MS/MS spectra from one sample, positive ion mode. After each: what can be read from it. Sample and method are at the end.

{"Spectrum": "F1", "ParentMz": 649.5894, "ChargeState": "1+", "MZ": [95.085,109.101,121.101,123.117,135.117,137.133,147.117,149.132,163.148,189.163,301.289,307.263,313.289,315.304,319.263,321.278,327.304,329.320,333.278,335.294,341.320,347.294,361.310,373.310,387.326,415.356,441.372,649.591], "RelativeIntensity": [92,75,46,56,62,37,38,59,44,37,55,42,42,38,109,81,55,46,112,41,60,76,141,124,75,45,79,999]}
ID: Ion formula probably C45H77O2+. tR 28.7 min.
Annotated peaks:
  649.591 = precursor
  441.372 = C30H49O2+
  415.356 = C28H47O2+
  387.326 = C26H43O2+
  373.310 = C25H41O2+
  361.310 = C24H41O2+
  347.294 = C23H39O2+
  341.320 = C25H41+
  335.294 = C22H39O2+
  333.278 = C22H37O2+
  329.320 = C24H41+
  327.304 = C24H39+
  321.278 = C21H37O2+
  319.263 = C21H35O2+
  315.304 = C23H39+
  313.289 = C23H37+
  307.263 = C20H35O2+
  301.289 = C22H37+
  189.163 = C14H21+
  163.148 = C12H19+
  149.132 = C11H17+
  147.117 = C11H15+
  137.133 = C10H17+
  135.117 = C10H15+
  123.117 = C9H15+
  121.101 = C9H13+
  109.101 = C8H13+
  95.085 = C7H11+

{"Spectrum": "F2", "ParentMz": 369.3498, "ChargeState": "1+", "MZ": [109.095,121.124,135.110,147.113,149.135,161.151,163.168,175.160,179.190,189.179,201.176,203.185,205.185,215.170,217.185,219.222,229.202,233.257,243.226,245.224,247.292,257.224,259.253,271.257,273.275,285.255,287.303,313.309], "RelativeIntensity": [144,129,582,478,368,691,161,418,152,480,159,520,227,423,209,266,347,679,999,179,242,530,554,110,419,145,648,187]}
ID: Ion formula probably C27H45+. This scan alone may not settle the call. Some main peaks are unassigned, so the spectrum may be mixed. tR 28.6 min.

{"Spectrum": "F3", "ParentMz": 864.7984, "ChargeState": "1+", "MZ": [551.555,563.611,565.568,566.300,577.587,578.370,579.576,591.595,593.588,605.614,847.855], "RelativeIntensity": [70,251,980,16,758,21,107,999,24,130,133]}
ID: Ion formula probably C54H106NO6+. This scan alone may not settle the call. tR 28.6 min.

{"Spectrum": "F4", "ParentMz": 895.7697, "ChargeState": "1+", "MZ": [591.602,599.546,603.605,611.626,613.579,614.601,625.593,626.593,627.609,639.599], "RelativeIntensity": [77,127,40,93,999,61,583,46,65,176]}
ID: Composition C56H104NaO6+; not identified further. This scan alone may not settle the call. tR 28.5 min.

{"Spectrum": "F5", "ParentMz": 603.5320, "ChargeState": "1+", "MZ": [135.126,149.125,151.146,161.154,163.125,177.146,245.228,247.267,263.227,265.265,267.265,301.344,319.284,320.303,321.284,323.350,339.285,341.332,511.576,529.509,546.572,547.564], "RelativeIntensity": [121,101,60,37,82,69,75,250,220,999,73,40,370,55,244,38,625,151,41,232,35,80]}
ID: Ion formula probably C39H71O4+. tR 28.4 min.

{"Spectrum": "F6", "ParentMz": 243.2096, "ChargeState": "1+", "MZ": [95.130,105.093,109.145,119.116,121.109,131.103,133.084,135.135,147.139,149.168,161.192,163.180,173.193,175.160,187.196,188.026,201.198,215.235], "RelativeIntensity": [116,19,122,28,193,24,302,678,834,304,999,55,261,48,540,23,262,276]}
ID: Composition C18H27+; not identified further. This scan alone may not settle the call. Some main peaks are unassigned, so the spectrum may be mixed. tR 28.6 min.

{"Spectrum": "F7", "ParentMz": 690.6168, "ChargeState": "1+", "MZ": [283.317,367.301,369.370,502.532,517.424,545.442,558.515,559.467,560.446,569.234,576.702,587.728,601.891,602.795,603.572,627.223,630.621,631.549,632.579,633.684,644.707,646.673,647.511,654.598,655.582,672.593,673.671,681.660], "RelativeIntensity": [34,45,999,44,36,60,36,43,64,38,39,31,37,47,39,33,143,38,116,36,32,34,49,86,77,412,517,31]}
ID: Ion formula probably C47H80NO2+. This scan alone may not settle the call. tR 28.4 min.

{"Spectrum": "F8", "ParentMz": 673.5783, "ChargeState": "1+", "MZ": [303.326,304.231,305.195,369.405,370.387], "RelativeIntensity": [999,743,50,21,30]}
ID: Composition C45H76NaO2+; not identified further. What was isolated is the M+2 isotope of that ion. tR 28.7 min.

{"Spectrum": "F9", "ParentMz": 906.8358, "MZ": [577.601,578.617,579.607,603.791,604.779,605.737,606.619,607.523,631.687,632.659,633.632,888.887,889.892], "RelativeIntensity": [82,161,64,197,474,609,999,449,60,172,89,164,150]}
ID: Composition C57H110NO6+; not identified further. What was isolated is the M+2 isotope of that ion. tR 28.8 min.

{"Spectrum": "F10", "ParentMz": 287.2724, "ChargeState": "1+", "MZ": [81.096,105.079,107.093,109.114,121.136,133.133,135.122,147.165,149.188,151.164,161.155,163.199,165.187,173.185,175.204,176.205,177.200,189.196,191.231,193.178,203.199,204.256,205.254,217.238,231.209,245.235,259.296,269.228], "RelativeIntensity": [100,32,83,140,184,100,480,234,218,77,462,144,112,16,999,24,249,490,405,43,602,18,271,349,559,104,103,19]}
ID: Composition C21H35+; not identified further. This scan alone may not settle the call. Some main peaks are unassigned, so the spectrum may be mixed. tR 28.6 min.

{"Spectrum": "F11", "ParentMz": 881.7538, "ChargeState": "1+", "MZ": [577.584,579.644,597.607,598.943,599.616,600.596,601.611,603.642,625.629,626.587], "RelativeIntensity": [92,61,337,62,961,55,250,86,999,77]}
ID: Composition C55H102NaO6+; not identified further. This scan alone may not settle the call. tR 28.4 min.

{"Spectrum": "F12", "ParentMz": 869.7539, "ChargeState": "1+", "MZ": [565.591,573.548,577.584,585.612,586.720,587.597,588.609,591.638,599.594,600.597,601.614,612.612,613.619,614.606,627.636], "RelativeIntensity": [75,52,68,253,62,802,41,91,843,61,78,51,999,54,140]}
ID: Composition C54H102NaO6+; not identified further. This scan alone may not settle the call. tR 28.5 min.

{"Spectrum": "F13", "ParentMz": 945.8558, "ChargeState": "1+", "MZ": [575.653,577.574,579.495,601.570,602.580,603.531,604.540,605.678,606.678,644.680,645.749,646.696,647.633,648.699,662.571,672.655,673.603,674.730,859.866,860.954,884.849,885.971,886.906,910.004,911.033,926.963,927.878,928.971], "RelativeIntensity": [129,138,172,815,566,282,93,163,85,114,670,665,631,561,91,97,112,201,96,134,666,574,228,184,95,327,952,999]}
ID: Ion formula probably C59H113N2O6+. This ion alone may not settle the call. tR 28.8 min.

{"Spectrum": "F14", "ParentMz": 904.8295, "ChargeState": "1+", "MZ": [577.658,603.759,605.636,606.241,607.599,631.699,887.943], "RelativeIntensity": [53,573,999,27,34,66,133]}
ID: Ion formula probably C57H110NO6+. This scan alone may not settle the call. tR 28.9 min.

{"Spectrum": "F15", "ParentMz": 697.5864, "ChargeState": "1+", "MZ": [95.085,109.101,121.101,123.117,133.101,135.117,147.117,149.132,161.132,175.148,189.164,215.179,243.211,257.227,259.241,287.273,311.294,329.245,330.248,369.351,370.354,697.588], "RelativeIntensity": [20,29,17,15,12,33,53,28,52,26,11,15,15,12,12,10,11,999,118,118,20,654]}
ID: C47H78NaO2+; most likely C47H78O2 as [M+Na]+. No structure assigned. Class: Steroids and steroid derivatives. tR 28.7 min.
Annotated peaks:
  697.588 = precursor
  369.351 = C27H45+
  329.245 = C20H34NaO2+
  161.132 = C12H17+
  147.117 = C11H15+

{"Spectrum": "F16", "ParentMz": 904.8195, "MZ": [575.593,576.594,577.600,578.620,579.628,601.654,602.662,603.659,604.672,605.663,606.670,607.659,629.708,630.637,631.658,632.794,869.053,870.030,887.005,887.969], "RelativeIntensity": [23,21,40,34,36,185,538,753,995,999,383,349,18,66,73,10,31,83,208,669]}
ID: Composition C57H108NO6+; not identified further. What was isolated is the M+2 isotope of that ion. tR 28.4 min.

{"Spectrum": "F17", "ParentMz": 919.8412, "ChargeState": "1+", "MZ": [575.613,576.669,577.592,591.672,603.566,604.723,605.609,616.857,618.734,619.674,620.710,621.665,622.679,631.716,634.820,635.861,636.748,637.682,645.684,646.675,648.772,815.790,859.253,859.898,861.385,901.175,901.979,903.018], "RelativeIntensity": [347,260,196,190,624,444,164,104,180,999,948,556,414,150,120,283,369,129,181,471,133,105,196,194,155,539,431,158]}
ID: Composition C57H111N2O6+; not identified further. This ion alone may not settle the call. tR 28.8 min.

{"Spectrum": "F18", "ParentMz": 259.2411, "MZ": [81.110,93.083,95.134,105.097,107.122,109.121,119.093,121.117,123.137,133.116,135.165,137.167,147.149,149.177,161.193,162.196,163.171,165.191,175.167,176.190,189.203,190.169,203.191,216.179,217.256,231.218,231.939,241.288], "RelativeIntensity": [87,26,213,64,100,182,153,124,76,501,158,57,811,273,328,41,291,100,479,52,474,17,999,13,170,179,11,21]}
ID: Composition C19H31+; not identified further. This scan alone may not settle the call. Some main peaks are unassigned, so the spectrum may be mixed. tR 28.7 min.

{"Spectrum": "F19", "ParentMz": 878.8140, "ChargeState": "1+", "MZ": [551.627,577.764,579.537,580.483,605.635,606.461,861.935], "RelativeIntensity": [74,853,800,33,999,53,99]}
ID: Composition C55H108NO6+; not identified further. This scan alone may not settle the call. tR 28.8 min.

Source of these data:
Acquired on: LTQ Velos ETD
Study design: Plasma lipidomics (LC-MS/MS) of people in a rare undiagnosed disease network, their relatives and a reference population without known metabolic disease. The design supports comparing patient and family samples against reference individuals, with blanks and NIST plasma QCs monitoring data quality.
Run type: pooled QC
Method: LC-MS/MS lipidomics positive mode
Project: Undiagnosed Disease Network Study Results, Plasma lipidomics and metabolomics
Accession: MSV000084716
